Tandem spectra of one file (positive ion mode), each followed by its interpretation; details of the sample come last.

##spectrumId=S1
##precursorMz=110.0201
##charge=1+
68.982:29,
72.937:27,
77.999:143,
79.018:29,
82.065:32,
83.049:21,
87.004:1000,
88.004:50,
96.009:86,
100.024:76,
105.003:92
Reads as magnesium adduct ion (MgC2H4N3O+). This scan alone may not settle the call. Estimated probability 0.89. tR 46 s.

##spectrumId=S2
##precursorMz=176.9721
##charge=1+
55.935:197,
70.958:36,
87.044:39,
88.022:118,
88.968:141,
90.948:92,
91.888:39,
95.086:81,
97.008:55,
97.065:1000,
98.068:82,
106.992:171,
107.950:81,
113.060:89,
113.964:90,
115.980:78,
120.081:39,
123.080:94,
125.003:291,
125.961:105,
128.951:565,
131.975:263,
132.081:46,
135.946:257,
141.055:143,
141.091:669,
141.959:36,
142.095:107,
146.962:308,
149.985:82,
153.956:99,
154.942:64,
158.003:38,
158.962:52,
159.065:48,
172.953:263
Reads as inorganic or metal-containing ion. Estimated probability 0.80. tR 47 s.

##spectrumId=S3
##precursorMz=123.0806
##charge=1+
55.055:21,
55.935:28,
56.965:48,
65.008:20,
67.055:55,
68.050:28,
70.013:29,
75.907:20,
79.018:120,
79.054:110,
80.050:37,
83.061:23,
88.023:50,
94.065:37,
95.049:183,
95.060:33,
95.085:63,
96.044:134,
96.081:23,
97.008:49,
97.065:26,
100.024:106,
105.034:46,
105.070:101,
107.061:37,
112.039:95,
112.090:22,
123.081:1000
Likely formula C8H10O ([M+H]+, ion C8H11O+). tR 48 s.

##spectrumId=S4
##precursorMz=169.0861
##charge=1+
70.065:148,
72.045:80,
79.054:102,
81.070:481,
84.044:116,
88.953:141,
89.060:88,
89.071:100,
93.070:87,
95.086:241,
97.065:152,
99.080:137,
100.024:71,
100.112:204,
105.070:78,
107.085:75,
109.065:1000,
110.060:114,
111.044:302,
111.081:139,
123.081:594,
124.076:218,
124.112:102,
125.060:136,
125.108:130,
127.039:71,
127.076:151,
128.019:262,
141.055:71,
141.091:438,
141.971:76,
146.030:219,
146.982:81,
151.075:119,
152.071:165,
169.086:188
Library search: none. No formula scored well. Losses from the precursor: CO to 141.091, CH2O2 to 123.081, C2H4O2 to 109.065, C2H2O3 to 95.086. Low-mass fragments fit 141.091 C8H13O2+, 141.055 C7H9O3+, 127.076 C7H11O2+, 127.039 C6H7O3+, 125.060 C7H9O2+, 124.076 C7H10NO+, 123.081 C8H11O+, 111.081 C7H11O+, 111.044 C6H7O2+, 110.060 C6H8NO+, 109.065 C7H9O+, 107.085 C8H11+, 105.070 C8H9+, 99.080 C6H11O+, 97.065 C6H9O+, 95.086 C7H11+, 93.070 C7H9+, 89.071 C3H9N2O+, 89.060 C4H9O2+, 81.070 C6H9+, 79.054 C6H7+. tR 49 s.

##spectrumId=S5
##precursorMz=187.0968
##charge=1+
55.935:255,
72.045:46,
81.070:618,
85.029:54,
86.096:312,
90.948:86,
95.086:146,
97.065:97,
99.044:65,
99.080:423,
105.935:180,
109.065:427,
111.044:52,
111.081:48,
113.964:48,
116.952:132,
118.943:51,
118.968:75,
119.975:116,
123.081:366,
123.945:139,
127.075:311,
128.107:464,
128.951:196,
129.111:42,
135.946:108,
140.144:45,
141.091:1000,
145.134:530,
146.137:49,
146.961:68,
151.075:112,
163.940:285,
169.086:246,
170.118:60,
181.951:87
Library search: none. No formula scored well. Losses from the precursor: H2O to 169.086, CH2O2 to 141.091, C2H4O2 to 127.075, CH2O2 + H2O to 123.081. Low-mass fragments fit 169.086 C9H13O3+, 141.091 C8H13O2+, 127.075 C7H11O2+, 123.081 C8H11O+, 111.044 C6H7O2+, 109.065 C7H9O+, 99.080 C6H11O+, 99.044 C5H7O2+, 97.065 C6H9O+, 95.086 C7H11+, 85.029 C4H5O2+, 81.070 C6H9+. tR 51 s.

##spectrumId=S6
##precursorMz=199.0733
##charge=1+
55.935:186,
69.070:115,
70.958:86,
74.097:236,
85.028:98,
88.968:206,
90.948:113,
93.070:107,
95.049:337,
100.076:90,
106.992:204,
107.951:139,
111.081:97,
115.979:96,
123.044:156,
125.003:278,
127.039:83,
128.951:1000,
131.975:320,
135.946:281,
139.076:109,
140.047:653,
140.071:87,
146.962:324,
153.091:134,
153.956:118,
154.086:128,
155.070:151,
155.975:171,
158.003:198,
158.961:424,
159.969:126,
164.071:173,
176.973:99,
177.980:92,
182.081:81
Reads as calcium adduct ion (CaC5H16N2O2Na+). This scan alone may not settle the call. Estimated probability 0.72. tR 54 s.

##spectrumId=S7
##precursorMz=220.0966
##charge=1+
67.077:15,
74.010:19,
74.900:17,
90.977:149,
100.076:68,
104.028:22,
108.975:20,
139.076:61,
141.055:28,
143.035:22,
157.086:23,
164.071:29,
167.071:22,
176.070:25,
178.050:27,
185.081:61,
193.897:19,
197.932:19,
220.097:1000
Composition C12H14NO3+; not identified further. This scan alone may not settle the call. tR 57 s.

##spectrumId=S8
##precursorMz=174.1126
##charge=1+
74.024:21,
86.096:33,
87.044:64 <C4H7O2+ (C4H9NO lost)>,
97.008:28,
97.065:37,
100.076:1000 <C5H10NO+ (C3H6O2 lost)>,
100.112:78 <C6H14N+ (C2H2O3 lost)>,
101.060:33,
101.079:45,
106.992:84,
112.112:81 <C7H14N+ (CH2O3 lost)>,
118.086:30,
125.003:171,
128.143:49,
130.123:80 <C7H16NO+ (CO2 lost)>,
132.903:22,
151.937:42,
158.003:65,
158.117:23,
174.113:30 <precursor>
Likely formula C8H15NO3 ([M+H]+, ion C8H16NO3+). Estimated probability 0.71. tR 58 s.

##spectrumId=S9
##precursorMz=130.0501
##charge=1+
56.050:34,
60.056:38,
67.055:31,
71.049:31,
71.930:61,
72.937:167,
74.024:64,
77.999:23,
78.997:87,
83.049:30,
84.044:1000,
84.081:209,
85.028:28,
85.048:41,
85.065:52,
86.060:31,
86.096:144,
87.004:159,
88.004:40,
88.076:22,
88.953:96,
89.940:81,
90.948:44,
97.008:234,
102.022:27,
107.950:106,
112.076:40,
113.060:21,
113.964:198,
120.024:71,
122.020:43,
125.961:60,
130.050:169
Likely formula C5H7NO3 ([M+H]+, ion C5H8NO3+). tR 58 s.

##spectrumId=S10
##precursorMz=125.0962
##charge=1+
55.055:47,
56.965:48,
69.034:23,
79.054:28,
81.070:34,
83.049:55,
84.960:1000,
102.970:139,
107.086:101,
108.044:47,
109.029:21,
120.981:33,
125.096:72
Tentative composition C8H13O+. May be an in-source fragment. Some main peaks are unassigned, so the spectrum may be mixed. tR 58 s.

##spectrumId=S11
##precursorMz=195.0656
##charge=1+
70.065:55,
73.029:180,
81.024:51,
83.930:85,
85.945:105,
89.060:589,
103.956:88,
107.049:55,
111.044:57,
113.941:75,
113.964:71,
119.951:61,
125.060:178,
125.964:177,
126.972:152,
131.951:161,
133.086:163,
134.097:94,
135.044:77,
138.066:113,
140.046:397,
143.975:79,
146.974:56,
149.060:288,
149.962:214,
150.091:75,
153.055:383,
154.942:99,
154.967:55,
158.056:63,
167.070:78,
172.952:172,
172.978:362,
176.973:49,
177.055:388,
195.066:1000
Likely formula C10H10O4 ([M+H]+, ion C10H11O4+). tR 59 s.

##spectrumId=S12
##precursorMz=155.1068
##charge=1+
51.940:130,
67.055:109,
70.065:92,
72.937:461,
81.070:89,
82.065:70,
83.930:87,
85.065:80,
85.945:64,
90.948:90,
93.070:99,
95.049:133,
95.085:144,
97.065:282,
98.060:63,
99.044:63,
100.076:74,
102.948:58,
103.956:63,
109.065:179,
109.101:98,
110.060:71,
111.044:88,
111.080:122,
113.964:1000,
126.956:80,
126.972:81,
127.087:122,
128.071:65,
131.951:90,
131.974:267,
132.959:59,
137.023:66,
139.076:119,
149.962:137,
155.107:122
Likely formula C9H14O2 ([M+H]+, ion C9H15O2+). Some main peaks are unassigned, so the spectrum may be mixed. tR 59 s.

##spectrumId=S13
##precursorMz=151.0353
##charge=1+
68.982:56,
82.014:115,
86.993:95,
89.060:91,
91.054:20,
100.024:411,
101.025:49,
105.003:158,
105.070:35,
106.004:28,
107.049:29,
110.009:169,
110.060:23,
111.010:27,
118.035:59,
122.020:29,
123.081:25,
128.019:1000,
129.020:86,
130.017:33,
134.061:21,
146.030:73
Reads as magnesium adduct ion (MgC5H7N2O2+). Estimated probability 0.79. tR 60 s.

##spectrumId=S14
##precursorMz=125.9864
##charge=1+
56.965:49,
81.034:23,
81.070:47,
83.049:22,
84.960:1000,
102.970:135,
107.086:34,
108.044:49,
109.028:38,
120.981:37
Reads as calcium adduct ion (CaC3H4NO2+). Estimated probability 0.65. tR 60 s.

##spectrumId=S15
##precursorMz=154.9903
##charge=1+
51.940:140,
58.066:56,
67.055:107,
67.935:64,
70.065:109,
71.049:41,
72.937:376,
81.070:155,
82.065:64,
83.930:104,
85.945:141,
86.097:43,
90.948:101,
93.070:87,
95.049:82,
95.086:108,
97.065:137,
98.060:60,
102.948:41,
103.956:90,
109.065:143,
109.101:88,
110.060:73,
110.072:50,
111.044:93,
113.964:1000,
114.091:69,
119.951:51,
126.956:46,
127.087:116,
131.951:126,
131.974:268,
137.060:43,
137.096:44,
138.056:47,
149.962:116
Reads as inorganic or metal-containing ion. Estimated probability 0.80. tR 61 s.
